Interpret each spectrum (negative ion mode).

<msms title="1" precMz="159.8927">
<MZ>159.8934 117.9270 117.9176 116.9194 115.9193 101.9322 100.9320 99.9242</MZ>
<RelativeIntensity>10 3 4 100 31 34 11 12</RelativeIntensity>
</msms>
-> Likely inorganic or metal-containing ion. Estimated probability 0.80. The spectrum may be mixed. It comes off at 22.7 min. CE 21.5.

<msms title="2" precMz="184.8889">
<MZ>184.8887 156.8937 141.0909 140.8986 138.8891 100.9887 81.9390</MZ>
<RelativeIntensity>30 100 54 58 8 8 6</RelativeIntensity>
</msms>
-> Precursor loses CO to 156.8937, CO2 to 140.8986. It comes off at 22.7 min. CE 21.5.

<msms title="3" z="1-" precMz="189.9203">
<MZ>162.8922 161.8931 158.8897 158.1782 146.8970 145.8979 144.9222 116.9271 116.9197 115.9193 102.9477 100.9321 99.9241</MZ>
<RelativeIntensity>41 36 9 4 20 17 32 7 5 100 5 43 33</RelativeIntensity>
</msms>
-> Likely inorganic or metal-containing ion. Estimated probability 0.80. It comes off at 22.7 min. CE 21.5.

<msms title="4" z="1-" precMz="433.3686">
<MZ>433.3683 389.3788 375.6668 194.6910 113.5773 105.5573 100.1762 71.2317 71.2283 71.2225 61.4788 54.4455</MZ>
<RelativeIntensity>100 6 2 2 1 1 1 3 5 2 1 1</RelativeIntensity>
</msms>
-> Ion formula C28H49O3-; adduct and structure open. This scan alone may not settle the call. It comes off at 22.7 min. CE 21.5.

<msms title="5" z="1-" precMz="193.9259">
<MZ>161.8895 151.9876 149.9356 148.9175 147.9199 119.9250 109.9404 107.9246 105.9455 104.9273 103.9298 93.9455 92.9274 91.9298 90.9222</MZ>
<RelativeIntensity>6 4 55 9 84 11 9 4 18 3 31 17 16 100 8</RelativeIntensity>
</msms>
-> Likely inorganic or metal-containing ion. Estimated probability 0.80. It comes off at 22.7 min. CE 21.5.

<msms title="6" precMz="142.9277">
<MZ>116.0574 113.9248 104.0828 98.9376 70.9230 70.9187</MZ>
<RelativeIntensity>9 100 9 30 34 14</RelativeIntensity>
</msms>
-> Likely inorganic or metal-containing ion. Estimated probability 0.80. It comes off at 22.7 min. CE 21.5.

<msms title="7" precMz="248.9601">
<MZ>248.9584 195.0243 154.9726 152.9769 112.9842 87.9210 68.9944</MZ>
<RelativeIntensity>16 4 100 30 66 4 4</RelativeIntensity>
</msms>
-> Likely inorganic or metal-containing ion. Estimated probability 0.80. It comes off at 22.7 min. CE 21.5.

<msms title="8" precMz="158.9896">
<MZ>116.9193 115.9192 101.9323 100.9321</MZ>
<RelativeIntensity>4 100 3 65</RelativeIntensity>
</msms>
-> Likely inorganic or metal-containing ion. Estimated probability 0.80. The spectrum may be mixed. It comes off at 22.8 min. CE 21.5.

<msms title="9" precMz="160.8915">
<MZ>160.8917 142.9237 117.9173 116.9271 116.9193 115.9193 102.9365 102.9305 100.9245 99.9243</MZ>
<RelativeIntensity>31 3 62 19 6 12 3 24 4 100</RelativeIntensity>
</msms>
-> Likely inorganic or metal-containing ion. Estimated probability 0.80. The spectrum may be mixed. It comes off at 22.8 min. CE 21.5.

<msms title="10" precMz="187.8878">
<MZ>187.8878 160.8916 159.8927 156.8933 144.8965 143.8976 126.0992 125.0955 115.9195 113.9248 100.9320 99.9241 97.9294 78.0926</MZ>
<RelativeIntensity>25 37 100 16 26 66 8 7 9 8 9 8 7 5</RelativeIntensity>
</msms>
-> Likely inorganic or metal-containing ion. Estimated probability 0.80. It comes off at 22.8 min. CE 21.5.

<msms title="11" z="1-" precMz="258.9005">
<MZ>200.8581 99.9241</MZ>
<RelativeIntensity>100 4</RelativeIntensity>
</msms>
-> Likely inorganic or metal-containing ion. This scan alone may not settle the call. Estimated probability 0.78. It comes off at 22.8 min. CE 21.5.

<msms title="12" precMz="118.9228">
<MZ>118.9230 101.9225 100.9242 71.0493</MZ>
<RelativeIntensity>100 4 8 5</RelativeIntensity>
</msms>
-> Likely inorganic or metal-containing ion. This scan alone may not settle the call. Estimated probability 0.78. The spectrum may be mixed. It comes off at 22.8 min. CE 21.5.

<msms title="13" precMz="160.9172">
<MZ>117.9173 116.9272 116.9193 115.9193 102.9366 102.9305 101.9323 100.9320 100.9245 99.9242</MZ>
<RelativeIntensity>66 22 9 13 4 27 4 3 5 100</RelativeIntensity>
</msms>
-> Likely inorganic or metal-containing ion. Estimated probability 0.80. The spectrum may be mixed. It comes off at 22.8 min. CE 21.5.

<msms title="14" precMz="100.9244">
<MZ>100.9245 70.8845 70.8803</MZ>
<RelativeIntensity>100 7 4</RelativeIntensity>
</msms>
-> Likely inorganic or metal-containing ion. This scan alone may not settle the call. Estimated probability 0.78. The spectrum may be mixed. It comes off at 22.8 min. CE 21.5.

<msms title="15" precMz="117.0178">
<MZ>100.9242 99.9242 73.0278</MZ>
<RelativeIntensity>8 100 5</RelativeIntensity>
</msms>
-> Likely inorganic or metal-containing ion. This scan alone may not settle the call. Estimated probability 0.78. The spectrum may be mixed. It comes off at 22.8 min. CE 21.5.

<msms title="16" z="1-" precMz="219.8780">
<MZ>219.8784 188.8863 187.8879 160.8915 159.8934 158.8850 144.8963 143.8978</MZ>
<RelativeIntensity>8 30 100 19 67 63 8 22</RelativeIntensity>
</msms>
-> Likely inorganic or metal-containing ion. Estimated probability 0.80. It comes off at 22.8 min. CE 21.5.

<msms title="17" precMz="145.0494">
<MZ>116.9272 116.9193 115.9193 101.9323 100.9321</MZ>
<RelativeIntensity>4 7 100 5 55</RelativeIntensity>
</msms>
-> Likely inorganic or metal-containing ion. Estimated probability 0.80. The spectrum may be mixed. It comes off at 22.8 min. CE 21.5.

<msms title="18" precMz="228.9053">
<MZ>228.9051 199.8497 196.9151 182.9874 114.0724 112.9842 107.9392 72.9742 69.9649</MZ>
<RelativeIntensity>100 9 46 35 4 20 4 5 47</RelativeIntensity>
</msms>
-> Likely inorganic or metal-containing ion. Estimated probability 0.80. It comes off at 22.8 min. CE 21.5.

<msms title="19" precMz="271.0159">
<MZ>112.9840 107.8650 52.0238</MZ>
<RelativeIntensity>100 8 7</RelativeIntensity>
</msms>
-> Likely inorganic or metal-containing ion. This scan alone may not settle the call. Estimated probability 0.78. It comes off at 22.8 min. CE 21.5.

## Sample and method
Organism or sample type: Solanum lycopersicum
Instrument: Thermo Q Exactive Plus Orbitrap
Treatment: control (no waterlogging)
Material: roots
Strain: Moneymaker
Method: C30 reversed phase, negative mode
Extract: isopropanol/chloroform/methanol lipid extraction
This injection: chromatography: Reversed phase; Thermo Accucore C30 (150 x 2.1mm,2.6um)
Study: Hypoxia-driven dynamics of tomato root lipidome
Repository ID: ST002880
